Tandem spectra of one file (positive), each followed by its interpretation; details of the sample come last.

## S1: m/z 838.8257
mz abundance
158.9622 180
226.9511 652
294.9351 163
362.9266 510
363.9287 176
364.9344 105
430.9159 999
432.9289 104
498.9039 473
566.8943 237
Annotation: Probably not a sample metabolite as such: salt cluster ion, C9H8O17F12P2Na7+. A better scan would help confirm this. Confidence 0.71. RT = 632 s

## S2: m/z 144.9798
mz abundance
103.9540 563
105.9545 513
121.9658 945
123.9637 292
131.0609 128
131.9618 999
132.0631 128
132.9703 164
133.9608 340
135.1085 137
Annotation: Reads as inorganic or metal-containing ion. Confidence 0.80. RT = 617 s

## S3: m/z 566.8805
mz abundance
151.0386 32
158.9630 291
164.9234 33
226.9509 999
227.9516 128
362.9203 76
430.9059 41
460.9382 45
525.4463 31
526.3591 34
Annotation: Reads as inorganic or metal-containing ion. Confidence 0.80. RT = 623 s

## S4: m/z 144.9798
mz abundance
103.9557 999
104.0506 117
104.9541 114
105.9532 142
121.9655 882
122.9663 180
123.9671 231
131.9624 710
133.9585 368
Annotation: Reads as inorganic or metal-containing ion. Confidence 0.80. RT = 585 s

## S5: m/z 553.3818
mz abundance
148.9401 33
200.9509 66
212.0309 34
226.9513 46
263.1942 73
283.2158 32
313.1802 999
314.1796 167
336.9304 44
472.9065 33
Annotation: Tentatively vitamin e succinate, Cc1c(C)c2c(c(C)c1OC(=O)CCC(=O)O)CCC(C)(CCCC(C)CCCC(C)CCCC(C)C)O2 or a related isomer (C33H54O5, [M+Na]+). A better scan would help confirm this. Confidence 0.68. RT = 613 s.
Possible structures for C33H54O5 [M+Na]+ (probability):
  0.36 vitamin e succinate, Cc1c(C)c2c(c(C)c1OC(=O)CCC(=O)O)CCC(C)(CCCC(C)CCCC(C)CCCC(C)C)O2
  0.64 none of these

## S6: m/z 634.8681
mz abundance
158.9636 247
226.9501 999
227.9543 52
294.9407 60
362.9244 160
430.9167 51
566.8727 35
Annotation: Reads as inorganic or metal-containing ion. Confidence 0.80. RT = 656 s

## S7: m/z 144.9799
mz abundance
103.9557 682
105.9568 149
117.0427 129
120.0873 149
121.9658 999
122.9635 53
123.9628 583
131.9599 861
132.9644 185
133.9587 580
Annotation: Reads as inorganic or metal-containing ion. Confidence 0.80. RT = 686 s

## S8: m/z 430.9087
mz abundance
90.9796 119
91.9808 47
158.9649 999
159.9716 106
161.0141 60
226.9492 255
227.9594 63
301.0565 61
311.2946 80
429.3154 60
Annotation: Reads as inorganic or metal-containing ion. A better scan would help confirm this. Confidence 0.78. RT = 659 s

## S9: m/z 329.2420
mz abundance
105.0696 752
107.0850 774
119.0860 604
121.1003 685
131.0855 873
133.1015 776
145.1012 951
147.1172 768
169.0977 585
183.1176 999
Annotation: Ion formula probably C20H34NaO2+. This spectrum alone may not be enough to confirm it. Confidence 0.61. RT = 466 s.
Peaks:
  147.1172 = C11H15+
  145.1012 = C11H13+
  133.1015 = C10H13+
  131.0855 = C10H11+
  119.0860 = C9H11+
  107.0850 = C8H11+
  105.0696 = C8H9+

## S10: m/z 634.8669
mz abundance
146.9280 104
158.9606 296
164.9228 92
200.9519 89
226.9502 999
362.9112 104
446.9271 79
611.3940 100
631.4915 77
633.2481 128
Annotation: Reads as inorganic or metal-containing ion. A better scan would help confirm this. Confidence 0.78. RT = 556 s

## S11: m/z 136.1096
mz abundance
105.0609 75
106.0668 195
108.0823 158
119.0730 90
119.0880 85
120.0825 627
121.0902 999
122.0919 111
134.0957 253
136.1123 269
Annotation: The ion is C9H14N+. Much of the strong signal is not assigned to this ion. RT = 626 s

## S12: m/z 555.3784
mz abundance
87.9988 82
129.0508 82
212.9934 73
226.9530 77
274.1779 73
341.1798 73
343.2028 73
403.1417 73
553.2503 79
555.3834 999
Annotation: Ion formula probably C29H57NaO6P+. Another ion of the same compound would help confirm this. RT = 447 s

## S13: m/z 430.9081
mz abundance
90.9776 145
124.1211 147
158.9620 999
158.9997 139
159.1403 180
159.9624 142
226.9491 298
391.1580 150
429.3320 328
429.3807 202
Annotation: Reads as inorganic or metal-containing ion. A better scan would help confirm this. Confidence 0.64. RT = 561 s

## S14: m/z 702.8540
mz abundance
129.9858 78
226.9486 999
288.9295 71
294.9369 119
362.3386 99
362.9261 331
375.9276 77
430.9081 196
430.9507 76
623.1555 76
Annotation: Probably not a sample metabolite as such: salt cluster ion, C7H14O21P2Na9+. A better scan would help confirm this. Confidence 0.80. RT = 567 s

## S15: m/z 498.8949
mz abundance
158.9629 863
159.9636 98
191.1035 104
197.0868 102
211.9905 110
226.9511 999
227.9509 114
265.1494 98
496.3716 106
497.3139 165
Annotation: Reads as inorganic or metal-containing ion. A better scan would help confirm this. Confidence 0.67. RT = 581 s

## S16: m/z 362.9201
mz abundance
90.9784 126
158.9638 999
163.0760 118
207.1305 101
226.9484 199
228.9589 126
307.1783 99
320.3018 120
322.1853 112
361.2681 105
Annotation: Reads as inorganic or metal-containing ion. A better scan would help confirm this. Confidence 0.70. RT = 539 s

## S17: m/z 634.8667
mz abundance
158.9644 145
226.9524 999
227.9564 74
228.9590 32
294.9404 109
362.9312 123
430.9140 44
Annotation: Reads as inorganic or metal-containing ion. Confidence 0.80. RT = 626 s

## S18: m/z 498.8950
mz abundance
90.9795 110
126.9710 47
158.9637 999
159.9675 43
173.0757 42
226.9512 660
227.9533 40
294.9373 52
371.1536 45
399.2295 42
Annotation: Reads as inorganic or metal-containing ion. Confidence 0.80. RT = 648 s

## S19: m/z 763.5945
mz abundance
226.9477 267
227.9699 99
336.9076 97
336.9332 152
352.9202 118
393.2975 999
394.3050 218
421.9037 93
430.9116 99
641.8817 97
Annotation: A weak lead: PC 33:1, C41H80NO8P, [M+NH4]+. A better scan would help confirm this. Confidence 0.69. RT = 554 s

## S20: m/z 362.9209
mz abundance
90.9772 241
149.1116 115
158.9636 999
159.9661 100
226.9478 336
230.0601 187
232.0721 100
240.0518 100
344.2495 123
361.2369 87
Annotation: Reads as inorganic or metal-containing ion. Confidence 0.80. RT = 684 s

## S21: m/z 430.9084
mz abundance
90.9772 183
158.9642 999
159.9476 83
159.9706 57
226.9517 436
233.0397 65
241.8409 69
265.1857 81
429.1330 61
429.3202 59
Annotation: Reads as inorganic or metal-containing ion. Confidence 0.80. RT = 692 s

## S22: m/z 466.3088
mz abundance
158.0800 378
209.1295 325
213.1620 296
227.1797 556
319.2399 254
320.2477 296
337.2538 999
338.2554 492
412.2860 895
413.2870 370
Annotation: Ion formula probably C33H40NO+. Possibly formed in the source. Confidence 0.66. RT = 280 s.
Peaks:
  337.2538 = C24H33O+
  319.2399 = C24H31+
  227.1797 = C17H23+
  213.1620 = C16H21+
  209.1295 = C16H17+

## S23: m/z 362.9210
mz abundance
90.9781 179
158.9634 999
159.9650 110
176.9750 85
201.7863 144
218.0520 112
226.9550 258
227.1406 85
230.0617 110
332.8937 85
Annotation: Reads as inorganic or metal-containing ion. A better scan would help confirm this. Confidence 0.67. RT = 651 s

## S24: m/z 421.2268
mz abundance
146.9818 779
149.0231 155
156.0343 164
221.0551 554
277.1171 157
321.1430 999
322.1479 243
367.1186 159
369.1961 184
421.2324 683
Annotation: [M+Na]+ of C18H39O7P; best candidate, uncertain: Tri(butoxyethyl)phosphate, CCCCOCCOP(=O)(OCCOCCCC)OCCOCCCC. Confidence 0.58. RT = 393 s.
Peaks:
  421.2324 = C18H39NaO7P+ precursor
  321.1430 = C12H27NaO6P+
  277.1171 = C10H23NaO5P+
  146.9818 = C2H5NaO4P+
Possible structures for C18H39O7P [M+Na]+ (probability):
  0.58 Tri(butoxyethyl)phosphate, CCCCOCCOP(=O)(OCCOCCCC)OCCOCCCC
  0.42 none of these

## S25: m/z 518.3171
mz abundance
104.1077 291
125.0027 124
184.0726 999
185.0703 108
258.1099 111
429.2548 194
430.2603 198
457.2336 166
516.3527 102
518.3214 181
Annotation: Ion formula probably C24H50NNaO7P+. A better scan would help confirm this. Confidence 0.76. RT = 350 s.
Peaks:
  518.3214 = C24H50NNaO7P+ precursor
  104.1077 = C5H14NO+

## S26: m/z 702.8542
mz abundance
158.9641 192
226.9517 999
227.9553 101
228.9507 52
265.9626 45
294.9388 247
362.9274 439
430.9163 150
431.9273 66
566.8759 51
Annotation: Probably not a sample metabolite as such: salt cluster ion, C7H9N2O21Na9K+. Confidence 0.57. RT = 666 s

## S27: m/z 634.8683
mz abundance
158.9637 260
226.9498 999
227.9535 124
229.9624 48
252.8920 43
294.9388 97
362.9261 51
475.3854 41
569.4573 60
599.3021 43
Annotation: Reads as inorganic or metal-containing ion. Confidence 0.80. RT = 590 s

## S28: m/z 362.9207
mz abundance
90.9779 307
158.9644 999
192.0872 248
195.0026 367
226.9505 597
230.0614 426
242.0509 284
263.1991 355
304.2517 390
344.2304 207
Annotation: Reads as inorganic or metal-containing ion. A better scan would help confirm this. Confidence 0.67. RT = 588 s

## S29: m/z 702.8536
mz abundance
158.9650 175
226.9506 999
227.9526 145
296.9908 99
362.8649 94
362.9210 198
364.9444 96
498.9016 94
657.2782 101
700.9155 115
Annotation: Probably not a sample metabolite as such: salt cluster ion, C7H14O21P2Na9+. A better scan would help confirm this. Confidence 0.77. RT = 535 s

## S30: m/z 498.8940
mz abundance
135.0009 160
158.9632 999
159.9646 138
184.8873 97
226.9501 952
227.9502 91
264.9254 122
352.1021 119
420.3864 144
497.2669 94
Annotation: Reads as inorganic or metal-containing ion. Confidence 0.80. RT = 549 s

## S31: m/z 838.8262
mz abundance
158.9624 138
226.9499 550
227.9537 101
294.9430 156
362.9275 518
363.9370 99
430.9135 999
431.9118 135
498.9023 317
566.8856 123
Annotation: Probably not a sample metabolite as such: salt cluster ion, C9H8O17F12P2Na7+. A better scan would help confirm this. Confidence 0.69. RT = 598 s

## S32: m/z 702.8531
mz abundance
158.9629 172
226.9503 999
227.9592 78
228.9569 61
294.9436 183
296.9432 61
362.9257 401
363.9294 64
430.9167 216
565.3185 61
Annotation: Probably not a sample metabolite as such: salt cluster ion, C7H14O21P2Na9+. A better scan would help confirm this. Confidence 0.80. RT = 599 s

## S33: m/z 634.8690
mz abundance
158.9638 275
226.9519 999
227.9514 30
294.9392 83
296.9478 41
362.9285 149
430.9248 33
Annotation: Reads as inorganic or metal-containing ion. Confidence 0.80. RT = 689 s

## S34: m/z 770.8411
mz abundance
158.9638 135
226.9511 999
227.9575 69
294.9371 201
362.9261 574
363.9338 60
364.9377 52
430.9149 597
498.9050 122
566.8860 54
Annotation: Probably not a sample metabolite as such: salt cluster ion, C11H7O18F6Na10+. Confidence 0.90. RT = 666 s

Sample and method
Source given for the study: Scleractinia
Instrument: maXis
Preparation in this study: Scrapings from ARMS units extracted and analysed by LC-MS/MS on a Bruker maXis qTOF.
Method: maXis qTOF LC-MS
Setting: coral reef with pH gradient, Papua New Guinea
Material: ARMS unit scrapings
Study: Papua New Guinea pH gradient ARMS
Repository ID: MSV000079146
